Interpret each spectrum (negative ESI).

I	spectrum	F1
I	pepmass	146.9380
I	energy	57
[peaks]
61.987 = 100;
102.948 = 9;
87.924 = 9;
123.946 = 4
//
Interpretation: Likely inorganic or metal-containing ion. A better scan would help confirm this. Confidence 0.78. The spectrum may be mixed. Elutes at 0.7 min.

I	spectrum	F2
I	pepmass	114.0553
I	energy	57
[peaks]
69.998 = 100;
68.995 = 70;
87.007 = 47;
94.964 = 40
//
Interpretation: Ion formula probably C5H8NO2-. A better scan would help confirm this. Much of the strong signal is not assigned to this ion. Elutes at 0.7 min.

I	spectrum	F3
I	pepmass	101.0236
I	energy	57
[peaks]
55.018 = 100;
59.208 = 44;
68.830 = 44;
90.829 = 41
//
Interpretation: Ion formula probably C4H5O3-. A better scan would help confirm this. Elutes at 0.7 min.

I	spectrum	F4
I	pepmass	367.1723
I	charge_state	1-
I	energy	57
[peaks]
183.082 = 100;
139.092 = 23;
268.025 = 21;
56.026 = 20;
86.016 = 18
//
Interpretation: Possibly a dimer of the ion at 183.082. Elutes at 0.8 min.

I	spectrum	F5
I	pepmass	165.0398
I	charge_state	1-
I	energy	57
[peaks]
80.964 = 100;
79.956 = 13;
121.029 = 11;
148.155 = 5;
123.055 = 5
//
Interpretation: Ion formula probably C5H9O6-. A better scan would help confirm this. Much of the strong signal is not assigned to this ion. Elutes at 0.8 min.

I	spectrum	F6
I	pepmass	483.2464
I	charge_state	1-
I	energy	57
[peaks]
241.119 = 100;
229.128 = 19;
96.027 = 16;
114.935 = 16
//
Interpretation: Ion formula probably C22H35N4O8-. Another ion of the same compound would help confirm this. Confidence 0.80. Elutes at 0.9 min.
Annotated peaks: 241.119: C11H17N2O4-; 229.128: C9H17N4O3-

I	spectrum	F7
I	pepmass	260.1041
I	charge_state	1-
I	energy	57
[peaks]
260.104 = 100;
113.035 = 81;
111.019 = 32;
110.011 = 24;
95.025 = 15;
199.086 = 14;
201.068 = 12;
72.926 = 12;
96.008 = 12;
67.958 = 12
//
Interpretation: Ion formula probably C13H14N3O3-. Confidence 0.70. Elutes at 0.9 min.
Annotated peaks: 260.104: precursor; 199.086: C12H11N2O-; 113.035: C4H5N2O2-; 111.019: C4H3N2O2-; 96.008: C4H2NO2-; 95.025: C4H3N2O-

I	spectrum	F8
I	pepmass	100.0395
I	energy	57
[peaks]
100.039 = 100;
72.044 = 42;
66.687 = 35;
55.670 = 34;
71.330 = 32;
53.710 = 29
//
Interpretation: Composition C4H6NO2-; not identified further. Possibly formed in the source. Elutes at 0.9 min.

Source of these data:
Mass spectrometer: Thermo Q Exactive HF hybrid Orbitrap
Study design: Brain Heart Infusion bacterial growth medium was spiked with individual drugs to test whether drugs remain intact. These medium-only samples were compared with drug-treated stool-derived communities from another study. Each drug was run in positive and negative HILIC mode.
Run type: medium control
Material: bacterial growth medium
Medium: Brain Heart Infusion
Dose: 20 µM
Run details: chromatography: HILIC; ACQUITY UPLC BEH Amide (150 x 2.1mm,1.7um)
Title: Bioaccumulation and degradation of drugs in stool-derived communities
